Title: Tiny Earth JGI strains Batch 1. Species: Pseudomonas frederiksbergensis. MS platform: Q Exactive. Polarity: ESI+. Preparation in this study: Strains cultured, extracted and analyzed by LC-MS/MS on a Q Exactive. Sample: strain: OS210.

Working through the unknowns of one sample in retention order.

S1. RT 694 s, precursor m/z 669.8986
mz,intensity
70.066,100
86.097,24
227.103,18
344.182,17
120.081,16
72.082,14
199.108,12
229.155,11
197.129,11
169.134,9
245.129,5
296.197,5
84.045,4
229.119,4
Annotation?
Fragments with one fitting formula: 169.134 C9H17N2O+, 120.081 C8H10N+, 86.097 C5H12N+.

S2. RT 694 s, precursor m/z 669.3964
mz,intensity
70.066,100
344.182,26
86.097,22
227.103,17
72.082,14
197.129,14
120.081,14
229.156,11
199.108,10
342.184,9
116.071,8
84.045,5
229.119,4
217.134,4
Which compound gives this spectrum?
Fragments with one fitting formula: 120.081 C8H10N+, 116.071 C5H10NO2+, 86.097 C5H12N+.

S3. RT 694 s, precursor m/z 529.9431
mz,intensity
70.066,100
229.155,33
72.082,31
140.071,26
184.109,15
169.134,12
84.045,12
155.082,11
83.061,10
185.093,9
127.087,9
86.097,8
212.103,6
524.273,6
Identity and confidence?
Fragments with one fitting formula: 169.134 C9H17N2O+, 155.082 C7H11N2O2+, 140.071 C7H10NO2+, 127.087 C6H11N2O+, 86.097 C5H12N+, 84.045 C4H6NO+, 83.061 C4H7N2+.

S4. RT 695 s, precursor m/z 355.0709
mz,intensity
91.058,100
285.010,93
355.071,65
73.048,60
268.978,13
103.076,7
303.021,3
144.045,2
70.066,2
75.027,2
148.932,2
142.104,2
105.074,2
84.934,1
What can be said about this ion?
Reads as siloxane background ion. Confidence 0.95.

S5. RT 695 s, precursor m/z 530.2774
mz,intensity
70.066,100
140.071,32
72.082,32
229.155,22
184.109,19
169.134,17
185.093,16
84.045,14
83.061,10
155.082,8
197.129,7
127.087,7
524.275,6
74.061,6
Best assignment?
Fragments with one fitting formula: 169.134 C9H17N2O+, 155.082 C7H11N2O2+, 140.071 C7H10NO2+, 127.087 C6H11N2O+, 84.045 C4H6NO+, 83.061 C4H7N2+.

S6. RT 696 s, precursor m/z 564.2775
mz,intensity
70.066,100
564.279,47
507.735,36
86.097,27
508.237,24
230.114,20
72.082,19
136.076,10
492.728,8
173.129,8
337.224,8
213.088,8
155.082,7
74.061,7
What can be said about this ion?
Fragments with one fitting formula: 173.129 C8H17N2O2+, 155.082 C7H11N2O2+, 136.076 C8H10NO+, 86.097 C5H12N+.

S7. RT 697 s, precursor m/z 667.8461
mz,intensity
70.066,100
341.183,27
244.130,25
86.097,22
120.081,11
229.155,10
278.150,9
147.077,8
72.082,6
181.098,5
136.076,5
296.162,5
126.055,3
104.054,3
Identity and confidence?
Fragments with one fitting formula: 147.077 C5H11N2O3+, 120.081 C8H10N+, 86.097 C5H12N+.

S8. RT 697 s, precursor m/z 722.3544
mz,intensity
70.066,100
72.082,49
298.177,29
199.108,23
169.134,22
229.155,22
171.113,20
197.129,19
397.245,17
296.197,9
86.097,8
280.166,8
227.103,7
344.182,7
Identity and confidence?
Fragments with one fitting formula: 171.113 C8H15N2O2+, 169.134 C9H17N2O+, 86.097 C5H12N+.

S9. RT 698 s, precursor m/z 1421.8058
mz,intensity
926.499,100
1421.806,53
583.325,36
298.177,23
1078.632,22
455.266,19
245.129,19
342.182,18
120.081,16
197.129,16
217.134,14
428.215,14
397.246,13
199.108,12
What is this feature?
Fragments with one fitting formula: 120.081 C8H10N+.

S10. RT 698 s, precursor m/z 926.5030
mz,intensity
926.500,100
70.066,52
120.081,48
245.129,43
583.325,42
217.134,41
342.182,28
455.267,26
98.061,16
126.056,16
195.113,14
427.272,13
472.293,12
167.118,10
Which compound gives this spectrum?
Ion C45H68N9O12+, likely [M+H]+ of C45H67N9O12; structure open. Confidence 0.78.
Annotated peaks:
- m/z 70.066 C4H8N+
- m/z 98.061 C5H8NO+
- m/z 120.081 C8H10N+
- m/z 126.056 C6H8NO2+
- m/z 167.118 C9H15N2O+
- m/z 195.113 C10H15N2O2+
- m/z 217.134 C13H17N2O+
- m/z 245.129 C14H17N2O2+
- m/z 342.182 C19H24N3O3+
- m/z 926.500 C45H68N9O12+ (precursor)

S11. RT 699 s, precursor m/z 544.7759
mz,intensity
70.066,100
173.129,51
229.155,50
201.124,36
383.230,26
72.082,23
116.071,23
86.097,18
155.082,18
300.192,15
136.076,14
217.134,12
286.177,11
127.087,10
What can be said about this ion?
Fragments with one fitting formula: 173.129 C8H17N2O2+, 155.082 C7H11N2O2+, 136.076 C8H10NO+, 127.087 C6H11N2O+, 116.071 C5H10NO2+, 86.097 C5H12N+.

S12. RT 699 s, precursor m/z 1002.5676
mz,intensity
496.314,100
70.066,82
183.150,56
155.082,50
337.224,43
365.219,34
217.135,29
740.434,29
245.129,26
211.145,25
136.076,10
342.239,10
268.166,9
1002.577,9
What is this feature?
Ion C52H76N9O11+, likely [M+H]+ of C52H75N9O11; structure open. This scan alone may not settle the call. Confidence 0.72.
Annotated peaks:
- m/z 70.066 C4H8N+
- m/z 136.076 C8H10NO+
- m/z 155.082 C7H11N2O2+
- m/z 183.150 C10H19N2O+
- m/z 211.145 C11H19N2O2+
- m/z 217.135 C13H17N2O+
- m/z 245.129 C14H17N2O2+
- m/z 268.166 C13H22N3O3+
- m/z 342.239 C17H32N3O4+
- m/z 1002.577 C52H76N9O11+ (precursor)

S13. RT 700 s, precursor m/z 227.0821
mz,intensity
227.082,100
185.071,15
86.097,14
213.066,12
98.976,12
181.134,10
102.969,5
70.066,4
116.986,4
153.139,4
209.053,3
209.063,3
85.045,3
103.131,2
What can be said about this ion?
Best ion formula, uncertain: C13H11N2O2+.

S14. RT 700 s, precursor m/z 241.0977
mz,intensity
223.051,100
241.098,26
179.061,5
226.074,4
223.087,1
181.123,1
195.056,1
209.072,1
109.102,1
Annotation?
Ion C14H13N2O2+, likely [M+H]+ of C14H12N2O2; structure open.

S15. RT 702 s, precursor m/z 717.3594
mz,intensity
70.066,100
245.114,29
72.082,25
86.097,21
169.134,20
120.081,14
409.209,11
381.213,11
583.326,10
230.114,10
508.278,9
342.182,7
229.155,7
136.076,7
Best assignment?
Fragments with one fitting formula: 169.134 C9H17N2O+, 136.076 C8H10NO+, 120.081 C8H10N+, 86.097 C5H12N+.

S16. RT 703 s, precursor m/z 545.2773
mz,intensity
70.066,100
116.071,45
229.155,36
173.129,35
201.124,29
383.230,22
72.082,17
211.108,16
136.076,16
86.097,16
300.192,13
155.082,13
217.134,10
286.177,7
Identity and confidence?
Fragments with one fitting formula: 173.129 C8H17N2O2+, 155.082 C7H11N2O2+, 136.076 C8H10NO+, 116.071 C5H10NO2+, 86.097 C5H12N+.

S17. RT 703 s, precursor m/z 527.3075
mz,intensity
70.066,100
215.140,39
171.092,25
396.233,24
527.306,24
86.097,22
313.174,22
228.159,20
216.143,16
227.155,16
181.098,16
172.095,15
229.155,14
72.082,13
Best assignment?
Fragments with one fitting formula: 171.092 C11H11N2+, 86.097 C5H12N+.

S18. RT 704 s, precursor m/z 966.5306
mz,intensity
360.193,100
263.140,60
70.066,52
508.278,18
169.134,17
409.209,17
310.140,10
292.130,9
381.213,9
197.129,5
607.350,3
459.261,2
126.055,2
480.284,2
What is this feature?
Ion C48H72N9O12+, likely [M+H]+ of C48H71N9O12; structure open. Confidence 0.75.
Annotated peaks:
- m/z 70.066 C4H8N+
- m/z 169.134 C9H17N2O+
- m/z 197.129 C10H17N2O2+
- m/z 263.140 C14H19N2O3+
- m/z 292.130 C14H18N3O4+
- m/z 310.140 C12H18N6O4+•
- m/z 360.193 C19H26N3O4+
- m/z 381.213 C17H33O9+

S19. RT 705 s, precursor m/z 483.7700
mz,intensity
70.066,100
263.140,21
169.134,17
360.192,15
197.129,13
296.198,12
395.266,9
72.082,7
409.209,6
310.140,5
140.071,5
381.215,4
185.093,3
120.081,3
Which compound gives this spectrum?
Fragments with one fitting formula: 169.134 C9H17N2O+, 140.071 C7H10NO2+.

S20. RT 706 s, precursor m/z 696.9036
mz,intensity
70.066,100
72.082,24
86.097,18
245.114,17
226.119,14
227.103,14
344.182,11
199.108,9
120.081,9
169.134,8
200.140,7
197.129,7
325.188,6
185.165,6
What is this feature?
Fragments with one fitting formula: 169.134 C9H17N2O+, 120.081 C8H10N+, 86.097 C5H12N+.

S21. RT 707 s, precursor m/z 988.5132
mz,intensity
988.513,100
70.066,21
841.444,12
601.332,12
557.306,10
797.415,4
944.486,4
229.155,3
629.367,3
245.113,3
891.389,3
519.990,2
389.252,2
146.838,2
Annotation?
Best ion formula, uncertain: C48H71N9NaO12+. Another ion of the same compound would help confirm this. Confidence 0.74.
Annotated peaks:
- m/z 70.066 C4H8N+
- m/z 229.155 C11H21N2O3+
- m/z 841.444 C39H62N8NaO11+
- m/z 944.486 C46H67N9NaO11+ (C2H4O lost)
- m/z 988.513 C48H71N9NaO12+ (precursor)

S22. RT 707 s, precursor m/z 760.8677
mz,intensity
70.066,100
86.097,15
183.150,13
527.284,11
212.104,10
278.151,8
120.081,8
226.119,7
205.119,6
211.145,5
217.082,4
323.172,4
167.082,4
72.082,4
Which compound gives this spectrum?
Fragments with one fitting formula: 120.081 C8H10N+, 86.097 C5H12N+.

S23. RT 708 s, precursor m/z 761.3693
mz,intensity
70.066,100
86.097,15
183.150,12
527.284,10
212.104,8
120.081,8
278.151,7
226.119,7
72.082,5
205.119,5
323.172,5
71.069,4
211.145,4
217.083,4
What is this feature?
Best ion formula, uncertain: C31H53N8O14+. This spectrum alone may not be enough to confirm it. Confidence 0.54.
Annotated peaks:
- m/z 70.066 C4H8N+
- m/z 72.082 C4H10N+
- m/z 86.097 C5H12N+
- m/z 120.081 C8H10N+
- m/z 183.150 C10H19N2O+
- m/z 205.119 C8H17N2O4+
- m/z 211.145 C11H19N2O2+
- m/z 212.104 C9H14N3O3+
- m/z 226.119 C10H16N3O3+
- m/z 278.151 C14H20N3O3+
- m/z 323.172 C15H23N4O4+

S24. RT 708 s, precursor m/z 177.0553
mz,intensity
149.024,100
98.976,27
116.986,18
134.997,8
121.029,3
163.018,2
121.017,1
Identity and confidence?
[M+H-H2O]+ of C10H10O4; best candidate, uncertain: Monoethyl phthalate, CCOC(=O)c1ccccc1C(=O)O. Confidence 0.60.
Annotated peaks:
- m/z 149.024 C8H5O3+ (C2H4 lost)
Chance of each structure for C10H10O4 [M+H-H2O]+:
- Monoethyl phthalate, CCOC(=O)c1ccccc1C(=O)O (0.60)
- not listed (0.40)

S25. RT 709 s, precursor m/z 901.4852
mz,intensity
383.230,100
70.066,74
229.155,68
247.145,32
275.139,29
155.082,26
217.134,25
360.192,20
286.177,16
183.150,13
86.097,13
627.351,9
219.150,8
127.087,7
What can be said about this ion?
Ion C47H65N8O10+, likely [M+H]+ of C47H64N8O10; structure open. Class: Carboxylic acids and derivatives. Confidence 0.88.
Annotated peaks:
- m/z 70.066 C4H8N+
- m/z 86.097 C5H12N+
- m/z 127.087 C6H11N2O+
- m/z 155.082 C7H11N2O2+
- m/z 183.150 C10H19N2O+
- m/z 217.134 C13H17N2O+
- m/z 219.150 C13H19N2O+
- m/z 229.155 C11H21N2O3+
- m/z 247.145 C14H19N2O2+
- m/z 275.139 C13H17N5O2+•
- m/z 286.177 C13H24N3O4+
- m/z 360.192 C19H26N3O4+

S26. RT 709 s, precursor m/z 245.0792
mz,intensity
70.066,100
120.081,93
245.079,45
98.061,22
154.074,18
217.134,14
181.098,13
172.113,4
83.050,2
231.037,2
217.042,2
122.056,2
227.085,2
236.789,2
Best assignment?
Fragments with one fitting formula: 98.061 C5H8NO+.

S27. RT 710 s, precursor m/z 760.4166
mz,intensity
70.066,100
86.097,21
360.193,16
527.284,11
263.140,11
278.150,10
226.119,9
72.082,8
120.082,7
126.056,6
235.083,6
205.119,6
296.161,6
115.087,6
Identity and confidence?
Fragments with one fitting formula: 126.056 C6H8NO2+, 120.082 C8H10N+, 115.087 C5H11N2O+, 86.097 C5H12N+.

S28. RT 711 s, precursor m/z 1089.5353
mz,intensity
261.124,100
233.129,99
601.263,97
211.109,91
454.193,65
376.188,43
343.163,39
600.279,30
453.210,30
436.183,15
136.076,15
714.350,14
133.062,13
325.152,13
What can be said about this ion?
Fragments with one fitting formula: 136.076 C8H10NO+.

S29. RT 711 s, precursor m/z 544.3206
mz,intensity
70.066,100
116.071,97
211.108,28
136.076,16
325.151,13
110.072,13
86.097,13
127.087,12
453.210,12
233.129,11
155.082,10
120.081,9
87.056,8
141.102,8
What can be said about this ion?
Fragments with one fitting formula: 155.082 C7H11N2O2+, 141.102 C7H13N2O+, 136.076 C8H10NO+, 127.087 C6H11N2O+, 120.081 C8H10N+, 116.071 C5H10NO2+, 110.072 C5H8N3+, 87.056 C3H7N2O+, 86.097 C5H12N+.
